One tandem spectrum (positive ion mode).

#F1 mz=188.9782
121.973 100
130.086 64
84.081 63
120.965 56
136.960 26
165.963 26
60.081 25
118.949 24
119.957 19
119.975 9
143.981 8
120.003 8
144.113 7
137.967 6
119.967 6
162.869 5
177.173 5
Reads as inorganic or metal-containing ion. Confidence 0.80. Retention time: 13 s.

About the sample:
Sample origin: Homo sapiens
Instrument: Q Exactive
Method: Kinetex 1.3 um C18
Extract: 80% ethanol
Dose: dilution factor 625
Material: serum (NIST SRM 1950)
Title: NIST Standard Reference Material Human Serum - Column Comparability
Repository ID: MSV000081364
